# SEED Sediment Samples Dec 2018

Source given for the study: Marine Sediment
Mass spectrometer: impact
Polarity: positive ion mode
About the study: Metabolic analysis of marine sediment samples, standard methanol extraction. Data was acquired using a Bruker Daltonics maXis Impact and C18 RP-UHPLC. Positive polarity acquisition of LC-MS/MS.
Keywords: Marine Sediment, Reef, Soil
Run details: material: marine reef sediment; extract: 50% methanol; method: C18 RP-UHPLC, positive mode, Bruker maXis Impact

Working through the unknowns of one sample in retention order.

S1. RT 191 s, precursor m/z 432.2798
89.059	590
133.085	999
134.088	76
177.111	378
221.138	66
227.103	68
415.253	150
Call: [M+NH4]+ of C18H38O10, probably Nonaethylene glycol, OCCOCCOCCOCCOCCOCCOCCOCCOCCO. Class: Organooxygen compounds.
Possible structures for C18H38O10 [M+NH4]+ (probability): Nonaethylene glycol, OCCOCCOCCOCCOCCOCCOCCOCCOCCO 0.87 | none of these 0.13

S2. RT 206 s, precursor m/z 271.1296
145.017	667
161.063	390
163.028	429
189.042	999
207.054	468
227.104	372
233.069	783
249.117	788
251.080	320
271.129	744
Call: Likely calcium adduct ion: CaC9H24N2O3Na+.

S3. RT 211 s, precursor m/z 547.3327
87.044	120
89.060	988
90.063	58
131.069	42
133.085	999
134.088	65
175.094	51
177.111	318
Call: Fragments: 133.085 C6H13O3+, 89.060 C4H9O2+. [M+H]+ of C24H50O13, probably dodecaethylene glycol, OCCOCCOCCOCCOCCOCCOCCOCCOCCOCCOCCOCCO. Class: Organooxygen compounds.
Possible structures for C24H50O13 [M+H]+ (probability): dodecaethylene glycol, OCCOCCOCCOCCOCCOCCOCCOCCOCCOCCOCCOCCO 0.83 | none of these 0.17

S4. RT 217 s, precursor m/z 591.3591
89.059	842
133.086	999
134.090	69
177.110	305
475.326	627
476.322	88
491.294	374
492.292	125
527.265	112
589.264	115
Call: [M+H]+ of C26H54O14; a weak lead is HO-PEG13-OH, OCCOCCOCCOCCOCCOCCOCCOCCOCCOCCOCCOCCOCCO or something close to it. This ion alone may not settle the call.

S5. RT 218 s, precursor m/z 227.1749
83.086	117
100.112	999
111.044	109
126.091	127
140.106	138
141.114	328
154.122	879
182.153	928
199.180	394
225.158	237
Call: Neutral losses: CO to 199.180, CH3NO to 182.153. Main product ions: 199.180 C11H23N2O+, 182.153 C11H20NO+, 154.122 C9H16NO+, 140.106 C8H14NO+, 126.091 C7H12NO+, 100.112 C6H14N+. Tentatively 1,8-diazacyclotetradecane-2,7-dione, O=C1CCCCC(=O)NCCCCCCN1 (C12H22N2O2, [M+H]+).
Possible structures for C12H22N2O2 [M+H]+ (probability): 1,8-diazacyclotetradecane-2,7-dione, O=C1CCCCC(=O)NCCCCCCN1 0.58 | none of these 0.42

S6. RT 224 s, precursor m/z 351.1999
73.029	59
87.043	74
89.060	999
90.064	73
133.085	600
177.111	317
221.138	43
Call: Fragments with one fitting formula: 133.085 C6H13O3+, 89.060 C4H9O2+. Commonly read as 133.085 (polyethylene glycol unit), 89.060 (polyethylene glycol unit), though other structures fit.

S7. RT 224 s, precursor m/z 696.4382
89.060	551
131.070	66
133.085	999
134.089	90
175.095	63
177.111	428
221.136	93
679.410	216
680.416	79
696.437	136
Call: Neutral losses: NH3 to 679.410. Peaks explained: 133.085 C6H13O3+, 89.060 C4H9O2+. [M+NH4]+ of C30H62O16, probably HO-PEG15-OH, OCCOCCOCCOCCOCCOCCOCCOCCOCCOCCOCCOCCOCCOCCOCCO. Class: Organooxygen compounds.
Possible structures for C30H62O16 [M+NH4]+ (probability): HO-PEG15-OH, OCCOCCOCCOCCOCCOCCOCCOCCOCCOCCOCCOCCOCCOCCOCCO 0.76 | none of these 0.24

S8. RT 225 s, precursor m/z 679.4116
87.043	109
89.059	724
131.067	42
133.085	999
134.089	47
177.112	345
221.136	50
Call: Tentatively HO-PEG15-OH, OCCOCCOCCOCCOCCOCCOCCOCCOCCOCCOCCOCCOCCOCCOCCO (C30H62O16, [M+H]+).
Possible structures for C30H62O16 [M+H]+ (probability): HO-PEG15-OH, OCCOCCOCCOCCOCCOCCOCCOCCOCCOCCOCCOCCOCCOCCOCCO 0.69 | none of these 0.31

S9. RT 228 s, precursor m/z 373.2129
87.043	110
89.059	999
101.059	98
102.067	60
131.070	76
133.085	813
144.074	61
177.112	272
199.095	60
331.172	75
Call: Likely magnesium adduct ion: MgC17H35NO4S+.

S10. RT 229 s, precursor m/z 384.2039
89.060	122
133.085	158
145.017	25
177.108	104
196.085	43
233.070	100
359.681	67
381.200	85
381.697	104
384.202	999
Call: Fragments with one fitting formula: 133.085 C6H13O3+, 89.060 C4H9O2+. Commonly read as 133.085 (polyethylene glycol unit), 89.060 (polyethylene glycol unit), though other structures fit.

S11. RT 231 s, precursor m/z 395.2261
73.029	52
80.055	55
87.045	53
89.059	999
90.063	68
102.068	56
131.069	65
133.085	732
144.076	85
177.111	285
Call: Likely magnesium adduct ion: MgC18H33N3O5+.

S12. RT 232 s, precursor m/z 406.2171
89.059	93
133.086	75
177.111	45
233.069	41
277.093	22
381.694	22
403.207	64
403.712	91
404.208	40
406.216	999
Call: Fragments with one fitting formula: 133.086 C6H13O3+, 89.059 C4H9O2+. Commonly read as 133.086 (polyethylene glycol unit), 89.059 (polyethylene glycol unit), though other structures fit.

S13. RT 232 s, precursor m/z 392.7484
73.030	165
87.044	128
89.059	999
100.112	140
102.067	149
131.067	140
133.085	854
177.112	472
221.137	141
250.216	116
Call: Fragments with one fitting formula: 100.112 C6H14N+, 89.059 C4H9O2+, 87.044 C4H7O2+. Commonly read as 89.059 (polyethylene glycol unit), though other structures fit.

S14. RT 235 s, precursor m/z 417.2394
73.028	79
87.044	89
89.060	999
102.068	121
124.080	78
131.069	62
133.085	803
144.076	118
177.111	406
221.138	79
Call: Likely magnesium adduct ion: MgC13H37N4O9+.

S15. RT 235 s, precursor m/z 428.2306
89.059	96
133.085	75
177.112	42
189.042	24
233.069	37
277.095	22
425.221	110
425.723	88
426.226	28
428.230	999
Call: Fragments with one fitting formula: 133.085 C6H13O3+, 89.059 C4H9O2+. Commonly read as 133.085 (polyethylene glycol unit), 89.059 (polyethylene glycol unit), though other structures fit.

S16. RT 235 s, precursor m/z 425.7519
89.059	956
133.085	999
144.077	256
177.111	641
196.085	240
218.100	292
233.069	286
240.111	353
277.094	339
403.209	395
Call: Fragments with one fitting formula: 133.085 C6H13O3+, 89.059 C4H9O2+. Commonly read as 133.085 (polyethylene glycol unit), 89.059 (polyethylene glycol unit), though other structures fit.

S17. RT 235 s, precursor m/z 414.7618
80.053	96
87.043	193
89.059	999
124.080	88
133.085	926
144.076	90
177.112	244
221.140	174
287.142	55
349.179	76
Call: Fragments with one fitting formula: 144.076 C5H10N3O2+, 133.085 C6H13O3+, 89.059 C4H9O2+. Commonly read as 133.085 (polyethylene glycol unit), 89.059 (polyethylene glycol unit), though other structures fit.

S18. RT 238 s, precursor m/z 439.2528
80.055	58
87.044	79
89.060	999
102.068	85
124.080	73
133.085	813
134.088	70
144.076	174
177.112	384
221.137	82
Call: Fragments with one fitting formula: 144.076 C5H10N3O2+, 133.085 C6H13O3+, 89.060 C4H9O2+, 87.044 C4H7O2+. Commonly read as 133.085 (polyethylene glycol unit), 89.060 (polyethylene glycol unit), though other structures fit.

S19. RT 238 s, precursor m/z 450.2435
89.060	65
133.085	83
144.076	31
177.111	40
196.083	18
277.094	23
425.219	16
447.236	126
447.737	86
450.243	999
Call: Fragments with one fitting formula: 144.076 C5H10N3O2+, 89.060 C4H9O2+. Commonly read as 89.060 (polyethylene glycol unit), though other structures fit.

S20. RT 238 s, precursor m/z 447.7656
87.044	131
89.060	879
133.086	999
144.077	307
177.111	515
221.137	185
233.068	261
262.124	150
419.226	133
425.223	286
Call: Fragments with one fitting formula: 133.086 C6H13O3+, 89.060 C4H9O2+, 87.044 C4H7O2+. Commonly read as 133.086 (polyethylene glycol unit), 89.060 (polyethylene glycol unit), though other structures fit.

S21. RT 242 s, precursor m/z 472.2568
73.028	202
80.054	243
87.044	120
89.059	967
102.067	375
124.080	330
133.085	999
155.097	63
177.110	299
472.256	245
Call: Fragments with one fitting formula: 133.085 C6H13O3+, 89.059 C4H9O2+, 87.044 C4H7O2+, 73.028 C3H5O2+. Commonly read as 133.085 (polyethylene glycol unit), 89.059 (polyethylene glycol unit), though other structures fit.

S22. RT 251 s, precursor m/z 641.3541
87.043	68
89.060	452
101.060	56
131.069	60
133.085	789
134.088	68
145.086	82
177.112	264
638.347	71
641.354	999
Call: Fragments with one fitting formula: 145.086 C7H13O3+, 133.085 C6H13O3+, 101.060 C5H9O2+, 89.060 C4H9O2+, 87.043 C4H7O2+. Commonly read as 133.085 (polyethylene glycol unit), 89.060 (polyethylene glycol unit), though other structures fit.

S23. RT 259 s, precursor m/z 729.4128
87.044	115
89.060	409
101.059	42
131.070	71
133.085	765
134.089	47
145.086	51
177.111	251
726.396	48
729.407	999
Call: Fragments with one fitting formula: 145.086 C7H13O3+, 133.085 C6H13O3+, 131.070 C6H11O3+, 101.059 C5H9O2+, 89.060 C4H9O2+, 87.044 C4H7O2+. Commonly read as 133.085 (polyethylene glycol unit), 89.060 (polyethylene glycol unit), though other structures fit.

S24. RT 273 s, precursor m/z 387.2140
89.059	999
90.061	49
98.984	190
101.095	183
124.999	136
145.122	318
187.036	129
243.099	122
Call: Assigned ions: 145.122 C8H17O2+, 98.984 H4O4P+, 89.059 C4H9O2+. [M+H]+ of C16H35O8P, probably bis[2-(2-butoxyethoxy)ethyl] hydrogen phosphate, CCCCOCCOCCOP(=O)(O)OCCOCCOCCCC.
Possible structures for C16H35O8P [M+H]+ (probability): bis[2-(2-butoxyethoxy)ethyl] hydrogen phosphate, CCCCOCCOCCOP(=O)(O)OCCOCCOCCCC 0.70 | none of these 0.30

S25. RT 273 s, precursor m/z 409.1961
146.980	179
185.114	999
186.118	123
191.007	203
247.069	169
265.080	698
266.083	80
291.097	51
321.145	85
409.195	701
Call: Fragments: 321.145 C14H26O6P+, 265.080 C8H19NaO6P+, 247.069 C8H17NaO5P+, 191.007 C4H9NaO5P+, 185.114 C8H18NaO3+. Tentatively bis[2-(2-butoxyethoxy)ethyl] hydrogen phosphate, CCCCOCCOCCOP(=O)(O)OCCOCCOCCCC (C16H35O8P, [M+Na]+). Class: Organic phosphoric acids and derivatives.
Possible structures for C16H35O8P [M+Na]+ (probability): bis[2-(2-butoxyethoxy)ethyl] hydrogen phosphate, CCCCOCCOCCOP(=O)(O)OCCOCCOCCCC 0.69 | none of these 0.31

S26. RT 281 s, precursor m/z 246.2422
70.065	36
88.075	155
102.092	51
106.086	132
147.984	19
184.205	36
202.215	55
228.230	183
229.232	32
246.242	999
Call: Neutral losses: H2O to 228.230. Fragments: 202.215 C12H28NO+, 184.205 C12H26N+. Ion formula C14H32NO2+; adduct and structure open.

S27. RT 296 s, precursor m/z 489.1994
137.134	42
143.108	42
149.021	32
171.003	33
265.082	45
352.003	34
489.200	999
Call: Best ion formula, uncertain: C26H30N2NaO6+. A better scan would help confirm this.

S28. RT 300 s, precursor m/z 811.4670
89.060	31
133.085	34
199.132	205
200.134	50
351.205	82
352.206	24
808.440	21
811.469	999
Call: Fragments with one fitting formula: 133.085 C6H13O3+, 89.060 C4H9O2+. Commonly read as 133.085 (polyethylene glycol unit), though other structures fit.

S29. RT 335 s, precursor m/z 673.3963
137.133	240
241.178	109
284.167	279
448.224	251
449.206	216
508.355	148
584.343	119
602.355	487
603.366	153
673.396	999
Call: Fragments: 602.355 C36H48N3O5+, 449.206 C26H29N2O5+, 137.133 C10H17+. Best ion formula, uncertain: C39H53N4O6+.

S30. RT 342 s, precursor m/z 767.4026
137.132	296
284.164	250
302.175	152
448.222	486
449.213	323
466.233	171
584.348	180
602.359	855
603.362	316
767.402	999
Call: Main product ions: 448.222 C26H30N3O4+, 284.164 C18H22NO2+, 137.132 C10H17+. Ion C44H55N4O8+, likely [M+H]+ of C44H54N4O8; structure open.

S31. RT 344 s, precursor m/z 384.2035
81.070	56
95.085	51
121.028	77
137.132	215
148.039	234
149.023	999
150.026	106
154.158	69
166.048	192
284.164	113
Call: Fragments with one fitting formula: 154.158 C10H20N+, 137.132 C10H17+, 95.085 C7H11+, 81.070 C6H9+.

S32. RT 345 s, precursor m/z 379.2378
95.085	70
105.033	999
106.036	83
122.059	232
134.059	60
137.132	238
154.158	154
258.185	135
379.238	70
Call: Fragments: 154.158 C10H20N+, 137.132 C10H17+, 122.059 C7H8NO+, 105.033 C7H5O+. Tentatively N-[(5-benzamido-1,3,3-trimethylcyclohexyl)methyl]benzamide, CC1(C)CC(NC(=O)c2ccccc2)CC(C)(CNC(=O)c2ccccc2)C1 (C24H30N2O2, [M+H]+). Class: Benzene and substituted derivatives.
Possible structures for C24H30N2O2 [M+H]+ (probability): N-[(5-benzamido-1,3,3-trimethylcyclohexyl)methyl]benzamide, CC1(C)CC(NC(=O)c2ccccc2)CC(C)(CNC(=O)c2ccccc2)C1 0.65 | N-[4-(2-benzamidopropan-2-yl)-1-methylcyclohexyl]benzamide, CC1(NC(=O)c2ccccc2)CCC(C(C)(C)NC(=O)c2ccccc2)CC1 0.04 | none of these 0.31

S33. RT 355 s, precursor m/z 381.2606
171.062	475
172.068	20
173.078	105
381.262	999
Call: Fragments: 173.078 C6H14NaO4+, 171.062 C6H12NaO4+. Best ion formula, uncertain: C20H38NaO5+.

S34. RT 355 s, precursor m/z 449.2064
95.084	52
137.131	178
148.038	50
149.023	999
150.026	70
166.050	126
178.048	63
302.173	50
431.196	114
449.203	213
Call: Fragments: 431.196 C26H27N2O4+, 166.050 C8H8NO3+, 149.023 C8H5O3+, 148.038 C8H6NO2+, 137.131 C10H17+, 95.084 C7H11+. Best ion formula, uncertain: C26H29N2O5+.
